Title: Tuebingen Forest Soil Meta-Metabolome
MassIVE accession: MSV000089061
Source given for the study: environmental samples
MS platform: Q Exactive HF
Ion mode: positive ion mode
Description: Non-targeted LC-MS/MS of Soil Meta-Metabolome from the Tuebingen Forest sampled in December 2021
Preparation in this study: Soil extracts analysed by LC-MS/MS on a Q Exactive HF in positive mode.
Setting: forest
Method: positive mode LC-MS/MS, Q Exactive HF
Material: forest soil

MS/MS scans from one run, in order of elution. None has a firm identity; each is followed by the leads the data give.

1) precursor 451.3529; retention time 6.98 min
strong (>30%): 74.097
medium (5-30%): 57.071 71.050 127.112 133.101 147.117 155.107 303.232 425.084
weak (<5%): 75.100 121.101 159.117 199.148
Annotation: Ion formula probably C26H47N2O4+. This ion alone may not settle the call.
Fragment ions: 303.232 C20H31O2+; 199.148 C15H19+; 155.107 C9H15O2+; 127.112 C8H15O+; 74.097 C4H12N+; 71.050 C4H7O+; 57.071 C4H9+

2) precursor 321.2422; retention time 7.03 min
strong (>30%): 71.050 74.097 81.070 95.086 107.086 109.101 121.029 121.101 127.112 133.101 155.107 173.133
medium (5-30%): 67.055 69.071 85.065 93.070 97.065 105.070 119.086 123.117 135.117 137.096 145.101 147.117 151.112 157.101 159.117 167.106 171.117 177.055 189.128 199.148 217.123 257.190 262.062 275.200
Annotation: C20H33O3+; most likely C20H32O3 as [M+H]+. No structure assigned.
Fragment ions: 275.200 C18H27O2+ (loss of C2H6O); 257.190 C18H25O+ (loss of C2H8O2); 189.128 C13H17O+; 173.133 C13H17+; 171.117 C13H15+; 167.106 C10H15O2+; 157.101 C12H13+; 155.107 C9H15O2+; 151.112 C10H15O+; 137.096 C9H13O+; 135.117 C10H15+; 127.112 C8H15O+; 123.117 C9H15+; 121.029 C7H5O2+; 119.086 C9H11+; 109.101 C8H13+; 107.086 C8H11+; 105.070 C8H9+; 97.065 C6H9O+; 95.086 C7H11+; 93.070 C7H9+; 85.065 C5H9O+; 81.070 C6H9+; 71.050 C4H7O+; 69.071 C5H9+; 67.055 C5H7+

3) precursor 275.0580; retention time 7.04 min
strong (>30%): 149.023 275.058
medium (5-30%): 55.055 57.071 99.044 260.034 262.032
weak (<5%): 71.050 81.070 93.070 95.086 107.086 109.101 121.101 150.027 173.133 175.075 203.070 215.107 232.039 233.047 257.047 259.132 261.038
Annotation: Mass differences fit H2O to 257.047, C2H2O to 233.047. By mass alone: 99.044 C5H7O2+, 95.086 C7H11+, 71.050 C4H7O+. Tentative formulas, best first: C13H12N2O3P+ 0.09. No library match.

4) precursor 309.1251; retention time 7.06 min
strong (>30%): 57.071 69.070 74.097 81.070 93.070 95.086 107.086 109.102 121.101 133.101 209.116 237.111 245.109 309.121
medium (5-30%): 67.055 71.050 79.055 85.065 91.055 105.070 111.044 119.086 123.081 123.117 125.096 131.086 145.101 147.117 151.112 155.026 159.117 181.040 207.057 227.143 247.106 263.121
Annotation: Mass differences fit CH2O2 to 263.121, CH2O2 + H2O to 245.109. By mass alone: 151.112 C10H15O+, 125.096 C8H13O+, 123.117 C9H15+, 123.081 C8H11O+, 119.086 C9H11+, 111.044 C6H7O2+, 109.102 C8H13+, 107.086 C8H11+, 105.070 C8H9+, 95.086 C7H11+, 93.070 C7H9+, 91.055 C7H7+, 85.065 C5H9O+, 81.070 C6H9+, 79.055 C6H7+, 74.097 C4H12N+, 71.050 C4H7O+. Possible markers: 91.055 (benzyl or tropylium). No formula scored well. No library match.

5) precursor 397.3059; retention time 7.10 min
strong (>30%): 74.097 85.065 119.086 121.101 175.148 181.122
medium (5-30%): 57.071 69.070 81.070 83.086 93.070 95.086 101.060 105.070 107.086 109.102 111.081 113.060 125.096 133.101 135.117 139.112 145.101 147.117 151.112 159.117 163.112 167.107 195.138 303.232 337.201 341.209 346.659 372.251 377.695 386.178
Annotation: Ion formula probably C22H41N2O4+.
Fragment ions: 303.232 C20H31O2+ (loss of C2H10N2O2); 195.138 C12H19O2+; 181.122 C11H17O2+; 175.148 C13H19+; 167.107 C10H15O2+; 163.112 C11H15O+; 151.112 C10H15O+; 139.112 C9H15O+; 135.117 C10H15+; 125.096 C8H13O+; 119.086 C9H11+; 113.060 C6H9O2+; 111.081 C7H11O+; 109.102 C8H13+; 107.086 C8H11+; 105.070 C8H9+; 101.060 C5H9O2+; 95.086 C7H11+; 93.070 C7H9+; 85.065 C5H9O+; 83.086 C6H11+; 81.070 C6H9+; 74.097 C4H12N+; 69.070 C5H9+; 57.071 C4H9+

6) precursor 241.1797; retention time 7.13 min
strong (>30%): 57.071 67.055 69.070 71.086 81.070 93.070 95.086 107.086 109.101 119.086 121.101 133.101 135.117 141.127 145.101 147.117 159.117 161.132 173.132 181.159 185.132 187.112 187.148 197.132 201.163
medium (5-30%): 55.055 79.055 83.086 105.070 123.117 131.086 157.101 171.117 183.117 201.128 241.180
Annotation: Ion formula probably C14H25O3+.
Fragment ions: 241.180 precursor; 187.148 C14H19+ (loss of 3 H2O); 181.159 C12H21O+ (loss of C2H4O2); 173.132 C13H17+ (loss of CH8O3); 171.117 C13H15+ (loss of CH10O3); 161.132 C12H17+ (loss of C2H8O3); 157.101 C12H13+ (loss of C2H12O3); 141.127 C9H17O+; 135.117 C10H15+; 123.117 C9H15+; 119.086 C9H11+; 109.101 C8H13+; 107.086 C8H11+; 105.070 C8H9+; 95.086 C7H11+; 93.070 C7H9+; 83.086 C6H11+; 81.070 C6H9+; 79.055 C6H7+; 71.086 C5H11+; 69.070 C5H9+; 67.055 C5H7+; 57.071 C4H9+; 55.055 C4H7+

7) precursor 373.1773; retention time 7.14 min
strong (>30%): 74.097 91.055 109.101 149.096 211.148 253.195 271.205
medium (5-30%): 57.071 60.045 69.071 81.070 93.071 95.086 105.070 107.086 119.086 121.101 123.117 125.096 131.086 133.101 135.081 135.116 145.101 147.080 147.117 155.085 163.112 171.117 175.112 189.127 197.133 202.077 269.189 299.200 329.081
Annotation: C20H30KO4+; most likely C20H30O4 as [M+K]+. No structure assigned. This ion alone may not settle the call.
Fragment ions: 253.195 C19H25+; 211.148 C16H19+; 197.133 C15H17+; 189.127 C13H17O+; 175.112 C12H15O+; 171.117 C13H15+; 163.112 C11H15O+; 155.085 C12H11+; 149.096 C10H13O+; 147.080 C10H11O+; 135.116 C10H15+; 135.081 C9H11O+; 125.096 C8H13O+; 123.117 C9H15+; 119.086 C9H11+; 109.101 C8H13+; 107.086 C8H11+; 105.070 C8H9+; 95.086 C7H11+; 93.071 C7H9+; 91.055 C7H7+; 81.070 C6H9+; 69.071 C5H9+; 57.071 C4H9+

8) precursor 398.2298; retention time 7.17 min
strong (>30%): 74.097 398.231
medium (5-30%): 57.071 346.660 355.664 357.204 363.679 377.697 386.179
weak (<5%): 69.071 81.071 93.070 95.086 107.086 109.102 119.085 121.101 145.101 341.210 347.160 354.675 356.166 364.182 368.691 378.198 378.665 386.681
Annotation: C22H33NNaO4+; most likely C22H33NO4 as [M+Na]+. No structure assigned. This scan alone may not settle the call.
Fragment ions: 398.231 precursor; 357.204 C20H30NaO4+ (loss of C2H3N); 341.210 C20H30NaO3+ (loss of C2H3NO); 119.085 C9H11+; 109.102 C8H13+; 107.086 C8H11+; 95.086 C7H11+; 93.070 C7H9+; 81.071 C6H9+; 74.097 C4H12N+; 69.071 C5H9+; 57.071 C4H9+

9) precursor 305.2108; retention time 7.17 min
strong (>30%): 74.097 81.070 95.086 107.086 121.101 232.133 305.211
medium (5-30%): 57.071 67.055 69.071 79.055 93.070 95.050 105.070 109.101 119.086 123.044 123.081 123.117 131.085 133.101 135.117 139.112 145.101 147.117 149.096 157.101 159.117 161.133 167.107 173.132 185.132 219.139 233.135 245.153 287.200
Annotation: C19H29O3+; most likely C19H28O3 as [M+H]+. No structure assigned.
Fragment ions: 305.211 precursor; 219.139 C14H19O2+ (loss of C5H10O); 185.132 C14H17+; 173.132 C13H17+; 167.107 C10H15O2+; 161.133 C12H17+; 157.101 C12H13+; 149.096 C10H13O+; 139.112 C9H15O+; 135.117 C10H15+; 123.117 C9H15+; 123.081 C8H11O+; 123.044 C7H7O2+; 119.086 C9H11+; 109.101 C8H13+; 107.086 C8H11+; 105.070 C8H9+; 95.086 C7H11+; 95.050 C6H7O+; 93.070 C7H9+; 81.070 C6H9+; 79.055 C6H7+; 69.071 C5H9+; 67.055 C5H7+; 57.071 C4H9+
Chance of each structure for C19H28O3 [M+H]+: 0.06 C=CC1(O)C=C2CCC3C(C)(C(=O)O)CCCC3(C)C2CC1; 0.06 15-norlabda-8(20),12E-diene-14-carboxaldehyde-19-oic acid, C=C1CCC2C(C)(C(=O)O)CCCC2(C)C1CC=C(C)C=O; 0.88 other

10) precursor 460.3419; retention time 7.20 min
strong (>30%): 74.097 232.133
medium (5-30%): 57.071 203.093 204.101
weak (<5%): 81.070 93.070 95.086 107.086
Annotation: Ion formula probably C28H46NO4+.
Fragment ions: 232.133 C14H18NO2+; 204.101 C12H14NO2+; 107.086 C8H11+; 95.086 C7H11+; 93.070 C7H9+; 81.070 C6H9+; 74.097 C4H12N+; 57.071 C4H9+

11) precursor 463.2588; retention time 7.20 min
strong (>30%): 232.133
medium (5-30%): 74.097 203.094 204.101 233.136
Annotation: Ion formula probably C28H35N2O4+.
Fragment ions: 232.133 C14H18NO2+; 203.094 C12H13NO2+•; 74.097 C4H12N+

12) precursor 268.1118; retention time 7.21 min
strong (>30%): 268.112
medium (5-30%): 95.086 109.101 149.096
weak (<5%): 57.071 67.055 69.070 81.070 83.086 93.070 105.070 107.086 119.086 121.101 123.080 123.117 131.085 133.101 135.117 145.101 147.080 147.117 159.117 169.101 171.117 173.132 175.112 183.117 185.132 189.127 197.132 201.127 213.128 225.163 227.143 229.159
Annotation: By mass alone: 173.132 C13H17+, 149.096 C10H13O+, 147.080 C10H11O+, 135.117 C10H15+, 123.117 C9H15+, 123.080 C8H11O+, 119.086 C9H11+, 109.101 C8H13+, 107.086 C8H11+, 105.070 C8H9+, 95.086 C7H11+, 93.070 C7H9+, 83.086 C6H11+, 81.070 C6H9+. No formula scored well. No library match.

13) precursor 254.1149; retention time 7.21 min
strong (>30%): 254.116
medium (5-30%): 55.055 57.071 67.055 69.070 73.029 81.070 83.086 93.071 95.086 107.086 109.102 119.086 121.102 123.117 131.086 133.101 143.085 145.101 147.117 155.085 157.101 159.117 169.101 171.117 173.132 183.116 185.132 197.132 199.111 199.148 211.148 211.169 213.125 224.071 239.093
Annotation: Ion formula probably C14H17NNaO2+. This ion alone may not settle the call.
Fragment ions: 254.116 precursor; 199.111 C14H15O+ (loss of H2NNaO); 185.132 C14H17+ (loss of NNaO2); 183.116 C14H15+ (loss of H2NNaO2); 173.132 C13H17+ (loss of CNNaO2); 171.117 C13H15+ (loss of CH2NNaO2); 169.101 C13H13+ (loss of CH4NNaO2); 157.101 C12H13+ (loss of C2H4NNaO2); 155.085 C12H11+ (loss of C2H6NNaO2); 143.085 C11H11+; 123.117 C9H15+; 119.086 C9H11+; 109.102 C8H13+; 107.086 C8H11+; 95.086 C7H11+; 93.071 C7H9+; 83.086 C6H11+; 81.070 C6H9+; 73.029 C3H5O2+; 69.070 C5H9+; 67.055 C5H7+; 57.071 C4H9+; 55.055 C4H7+

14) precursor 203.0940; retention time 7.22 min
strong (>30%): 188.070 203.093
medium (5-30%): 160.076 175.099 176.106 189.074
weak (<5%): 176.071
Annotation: Mass differences fit CO to 175.099. By mass alone: 160.076 C10H10NO+. No formula scored well. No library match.

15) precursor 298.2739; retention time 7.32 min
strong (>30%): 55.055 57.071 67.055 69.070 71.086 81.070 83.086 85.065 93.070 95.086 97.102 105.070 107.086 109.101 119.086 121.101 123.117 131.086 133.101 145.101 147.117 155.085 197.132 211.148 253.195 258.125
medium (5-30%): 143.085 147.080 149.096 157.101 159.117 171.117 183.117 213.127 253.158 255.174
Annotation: C18H36NO2+; most likely C18H32O2 as [M+NH4]+. No structure assigned.
Fragment ions: 149.096 C10H13O+; 123.117 C9H15+; 119.086 C9H11+; 109.101 C8H13+; 107.086 C8H11+; 105.070 C8H9+; 97.102 C7H13+; 95.086 C7H11+; 93.070 C7H9+; 85.065 C5H9O+; 83.086 C6H11+; 81.070 C6H9+; 71.086 C5H11+; 69.070 C5H9+; 67.055 C5H7+; 57.071 C4H9+; 55.055 C4H7+

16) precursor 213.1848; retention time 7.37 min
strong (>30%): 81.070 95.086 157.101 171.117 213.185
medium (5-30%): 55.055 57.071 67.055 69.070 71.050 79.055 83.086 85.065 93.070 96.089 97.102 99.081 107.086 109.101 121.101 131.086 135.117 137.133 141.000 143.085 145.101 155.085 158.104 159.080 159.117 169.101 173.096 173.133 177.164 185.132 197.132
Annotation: C13H25O2+; most likely C13H24O2 as [M+H]+. No structure assigned.
Fragment ions: 213.185 precursor; 177.164 C13H21+ (loss of 2 H2O); 137.133 C10H17+ (loss of C3H8O2); 135.117 C10H15+ (loss of C3H10O2); 109.101 C8H13+; 107.086 C8H11+; 99.081 C6H11O+; 97.102 C7H13+; 95.086 C7H11+; 93.070 C7H9+; 85.065 C5H9O+; 83.086 C6H11+; 81.070 C6H9+; 79.055 C6H7+; 71.050 C4H7O+; 69.070 C5H9+; 67.055 C5H7+; 57.071 C4H9+; 55.055 C4H7+
